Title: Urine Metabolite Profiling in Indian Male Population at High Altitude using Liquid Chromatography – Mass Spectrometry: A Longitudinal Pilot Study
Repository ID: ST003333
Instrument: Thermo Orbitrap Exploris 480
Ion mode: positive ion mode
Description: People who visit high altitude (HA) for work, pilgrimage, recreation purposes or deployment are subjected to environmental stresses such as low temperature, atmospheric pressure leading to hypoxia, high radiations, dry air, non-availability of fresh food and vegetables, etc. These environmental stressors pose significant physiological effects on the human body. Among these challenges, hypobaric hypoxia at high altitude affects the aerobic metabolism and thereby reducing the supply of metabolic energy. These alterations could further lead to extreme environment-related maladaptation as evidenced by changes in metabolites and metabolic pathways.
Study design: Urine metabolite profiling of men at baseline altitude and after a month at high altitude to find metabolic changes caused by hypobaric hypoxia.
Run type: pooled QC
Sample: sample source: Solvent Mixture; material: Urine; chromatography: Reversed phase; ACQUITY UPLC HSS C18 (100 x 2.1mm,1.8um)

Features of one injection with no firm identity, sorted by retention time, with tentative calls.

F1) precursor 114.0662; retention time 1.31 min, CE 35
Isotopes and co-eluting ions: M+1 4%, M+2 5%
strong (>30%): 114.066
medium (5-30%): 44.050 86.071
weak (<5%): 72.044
C4H8N3O+; most likely C4H7N3O as [M+H]+. No structure assigned. (p = 0.81).
Chance of each structure for C4H7N3O [M+H]+: 0.35 Creatinine, CN1CC(=O)NC1=N; 0.65 none of these
Fragment ions: 44.050 C2H6N+ (C2H2N2O lost); 72.044 C3H6NO+ (CH2N2 lost); 86.071 C3H8N3+ (CO lost); 114.066 C4H8N3O+ precursor

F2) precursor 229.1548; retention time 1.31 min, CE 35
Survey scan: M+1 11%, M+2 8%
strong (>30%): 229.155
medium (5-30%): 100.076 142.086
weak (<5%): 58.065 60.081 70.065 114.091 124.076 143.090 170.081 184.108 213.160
[M]+ of C11H21N2O3; best candidate, uncertain: Tmap, CC(C(=O)N1CCCC1C(=O)[O-])[N+](C)(C)C. (p = 0.66).
Chance of each structure for C11H20N2O3 [M]+: 0.66 Tmap, CC(C(=O)N1CCCC1C(=O)[O-])[N+](C)(C)C; 0.34 none of these
Fragment ions: 58.065 C3H8N+; 60.081 C3H10N+; 70.065 C4H8N+; 100.076 C5H10NO+; 114.091 C6H12NO+; 124.076 C7H10NO+; 142.086 C7H12NO2+ (C4H9NO lost); 170.081 C8H12NO3+ (C3H9N lost); 229.155 C11H21N2O3+ precursor

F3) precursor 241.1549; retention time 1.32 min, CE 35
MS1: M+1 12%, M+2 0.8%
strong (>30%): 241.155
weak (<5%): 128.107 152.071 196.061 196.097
The ion is C12H21N2O3+. This scan alone may not settle the call. (p = 0.95).
Fragment ions: 128.107 C7H14NO+; 152.071 C8H10NO2+ (C4H11NO lost); 196.097 C10H14NO3+ (C2H7N lost); 241.155 C12H21N2O3+ precursor

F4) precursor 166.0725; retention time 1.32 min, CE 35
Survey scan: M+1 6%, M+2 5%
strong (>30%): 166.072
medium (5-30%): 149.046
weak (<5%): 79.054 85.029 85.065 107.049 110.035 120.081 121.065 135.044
Tentatively 1-Methylguanine, Cn1c(N)nc2nc[nH]c2c1=O or a related isomer (C6H7N5O, [M+H]+). (p = 0.54).
Chance of each structure for C6H7N5O [M+H]+: 0.38 1-Methylguanine, Cn1c(N)nc2nc[nH]c2c1=O; 0.03 Cn1c(=O)[nH]c2[nH]cnc2c1=N; 0.59 none of these
Fragment ions: 110.035 C4H4N3O+ (C2H4N2 lost); 149.046 C6H5N4O+ (NH3 lost); 166.072 C6H8N5O+ precursor

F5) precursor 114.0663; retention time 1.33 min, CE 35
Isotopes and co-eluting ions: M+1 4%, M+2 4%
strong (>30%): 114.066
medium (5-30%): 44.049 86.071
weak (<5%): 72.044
C4H8N3O+; most likely C4H7N3O as [M+H]+. No structure assigned. (p = 0.81).
Chance of each structure for C4H7N3O [M+H]+: 0.36 Creatinine, CN1CC(=O)NC1=N; 0.64 none of these
Fragment ions: 44.049 C2H6N+ (C2H2N2O lost); 72.044 C3H6NO+ (CH2N2 lost); 86.071 C3H8N3+ (CO lost); 114.066 C4H8N3O+ precursor

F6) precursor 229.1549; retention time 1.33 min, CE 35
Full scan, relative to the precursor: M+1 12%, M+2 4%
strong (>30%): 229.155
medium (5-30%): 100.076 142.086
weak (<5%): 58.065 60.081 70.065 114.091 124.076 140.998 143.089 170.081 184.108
[M]+ of C11H21N2O3; best candidate, uncertain: Tmap, CC(C(=O)N1CCCC1C(=O)[O-])[N+](C)(C)C. (p = 0.69).
Chance of each structure for C11H20N2O3 [M]+: 0.69 Tmap, CC(C(=O)N1CCCC1C(=O)[O-])[N+](C)(C)C; 0.31 none of these
Fragment ions: 58.065 C3H8N+; 60.081 C3H10N+; 70.065 C4H8N+; 100.076 C5H10NO+; 114.091 C6H12NO+; 124.076 C7H10NO+; 142.086 C7H12NO2+ (C4H9NO lost); 170.081 C8H12NO3+ (C3H9N lost); 229.155 C11H21N2O3+ precursor

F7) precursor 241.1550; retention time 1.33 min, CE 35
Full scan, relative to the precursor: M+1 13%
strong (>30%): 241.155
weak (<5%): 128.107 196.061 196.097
The ion is C12H21N2O3+. This scan alone may not settle the call. (p = 0.95).
Fragment ions: 128.107 C7H14NO+; 196.097 C10H14NO3+ (C2H7N lost); 241.155 C12H21N2O3+ precursor

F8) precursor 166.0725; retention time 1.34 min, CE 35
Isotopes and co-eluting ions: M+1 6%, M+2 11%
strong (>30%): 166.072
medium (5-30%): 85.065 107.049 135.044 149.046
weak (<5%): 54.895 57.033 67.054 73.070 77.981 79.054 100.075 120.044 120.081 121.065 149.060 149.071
Tentatively 1-Methylguanine, Cn1c(N)nc2nc[nH]c2c1=O or a related isomer (C6H7N5O, [M+H]+).

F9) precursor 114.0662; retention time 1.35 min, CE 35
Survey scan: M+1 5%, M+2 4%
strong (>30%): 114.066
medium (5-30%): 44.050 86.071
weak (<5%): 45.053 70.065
C4H8N3O+; most likely C4H7N3O as [M+H]+. No structure assigned. (p = 0.87).
Chance of each structure for C4H7N3O [M+H]+: 0.14 Creatinine, Cn1cc(O)nc1N; 0.86 none of these
Fragment ions: 44.050 C2H6N+ (C2H2N2O lost); 86.071 C3H8N3+ (CO lost); 114.066 C4H8N3O+ precursor

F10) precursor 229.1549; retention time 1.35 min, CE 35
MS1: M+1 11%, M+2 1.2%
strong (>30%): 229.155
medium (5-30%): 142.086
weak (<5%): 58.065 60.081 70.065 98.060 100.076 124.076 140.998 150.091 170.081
[M]+ of C11H21N2O3; best candidate, uncertain: Tmap, CC(C(=O)N1CCCC1C(=O)[O-])[N+](C)(C)C. (p = 0.69).
Chance of each structure for C11H20N2O3 [M]+: 0.69 Tmap, CC(C(=O)N1CCCC1C(=O)[O-])[N+](C)(C)C; 0.31 none of these
Fragment ions: 58.065 C3H8N+; 60.081 C3H10N+; 70.065 C4H8N+; 98.060 C5H8NO+; 100.076 C5H10NO+; 124.076 C7H10NO+; 142.086 C7H12NO2+ (C4H9NO lost); 150.091 C9H12NO+ (C2H9NO2 lost); 170.081 C8H12NO3+ (C3H9N lost); 229.155 C11H21N2O3+ precursor

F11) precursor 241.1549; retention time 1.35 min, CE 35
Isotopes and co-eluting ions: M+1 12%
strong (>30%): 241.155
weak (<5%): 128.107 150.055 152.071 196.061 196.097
Tentative composition C12H21N2O3+. (p = 0.81).
Fragment ions: 128.107 C7H14NO+; 152.071 C8H10NO2+ (C4H11NO lost); 196.097 C10H14NO3+ (C2H7N lost); 241.155 C12H21N2O3+ precursor

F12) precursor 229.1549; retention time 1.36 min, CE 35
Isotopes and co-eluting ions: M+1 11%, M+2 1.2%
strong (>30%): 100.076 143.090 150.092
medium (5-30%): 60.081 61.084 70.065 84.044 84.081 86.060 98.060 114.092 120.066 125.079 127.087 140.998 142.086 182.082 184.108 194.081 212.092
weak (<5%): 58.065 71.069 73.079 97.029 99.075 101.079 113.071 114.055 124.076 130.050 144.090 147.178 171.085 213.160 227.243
[M]+ of C11H21N2O3; best candidate, uncertain: Tmap, CC(C(=O)N1CCCC1C(=O)[O-])[N+](C)(C)C. This scan alone may not settle the call. (p = 0.65).
Chance of each structure for C11H20N2O3 [M]+: 0.65 Tmap, CC(C(=O)N1CCCC1C(=O)[O-])[N+](C)(C)C; 0.35 none of these
Fragment ions: 60.081 C3H10N+; 70.065 C4H8N+; 84.044 C4H6NO+; 84.081 C5H10N+; 86.060 C4H8NO+; 98.060 C5H8NO+; 100.076 C5H10NO+; 114.055 C5H8NO2+; 114.092 C6H12NO+; 120.066 C4H10NO3+; 127.087 C6H11N2O+; 142.086 C7H12NO2+ (C4H9NO lost); 150.092 C9H12NO+ (C2H9NO2 lost)

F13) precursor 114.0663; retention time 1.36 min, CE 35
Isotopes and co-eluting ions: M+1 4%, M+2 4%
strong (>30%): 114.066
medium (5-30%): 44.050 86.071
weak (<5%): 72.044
C4H8N3O+; most likely C4H7N3O as [M+H]+. No structure assigned. (p = 0.82).
Chance of each structure for C4H7N3O [M+H]+: 0.36 Creatinine, CN1CC(=O)NC1=N; 0.64 none of these
Fragment ions: 44.050 C2H6N+ (C2H2N2O lost); 72.044 C3H6NO+ (CH2N2 lost); 86.071 C3H8N3+ (CO lost); 114.066 C4H8N3O+ precursor

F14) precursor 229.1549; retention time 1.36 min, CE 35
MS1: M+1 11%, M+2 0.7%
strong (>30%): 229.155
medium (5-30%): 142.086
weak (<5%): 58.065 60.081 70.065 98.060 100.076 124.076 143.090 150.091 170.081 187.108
[M]+ of C11H21N2O3; best candidate, uncertain: Tmap, CC(C(=O)N1CCCC1C(=O)[O-])[N+](C)(C)C. Likely class: Carboxylic acids and derivatives. (p = 0.69).
Chance of each structure for C11H20N2O3 [M]+: 0.69 Tmap, CC(C(=O)N1CCCC1C(=O)[O-])[N+](C)(C)C; 0.31 none of these
Fragment ions: 58.065 C3H8N+; 60.081 C3H10N+; 70.065 C4H8N+; 98.060 C5H8NO+; 100.076 C5H10NO+; 124.076 C7H10NO+; 142.086 C7H12NO2+ (C4H9NO lost); 150.091 C9H12NO+ (C2H9NO2 lost); 170.081 C8H12NO3+ (C3H9N lost); 187.108 C8H15N2O3+ (C3H6 lost); 229.155 C11H21N2O3+ precursor

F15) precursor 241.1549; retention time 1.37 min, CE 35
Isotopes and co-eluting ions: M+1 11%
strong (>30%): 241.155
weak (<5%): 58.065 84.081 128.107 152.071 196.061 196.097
The ion is C12H21N2O3+. (p = 0.90).
Fragment ions: 58.065 C3H8N+; 84.081 C5H10N+; 128.107 C7H14NO+; 152.071 C8H10NO2+ (C4H11NO lost); 196.097 C10H14NO3+ (C2H7N lost); 241.155 C12H21N2O3+ precursor

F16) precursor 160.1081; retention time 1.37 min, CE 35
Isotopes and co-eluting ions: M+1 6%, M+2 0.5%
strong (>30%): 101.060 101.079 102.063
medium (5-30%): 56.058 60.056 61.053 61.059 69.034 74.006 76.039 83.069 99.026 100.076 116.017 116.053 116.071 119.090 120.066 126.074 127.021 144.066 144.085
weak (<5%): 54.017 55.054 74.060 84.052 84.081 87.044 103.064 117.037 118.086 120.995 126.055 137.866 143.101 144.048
Tentative composition C6H14N3O2+. Some main peaks are unassigned, so the spectrum may be mixed.
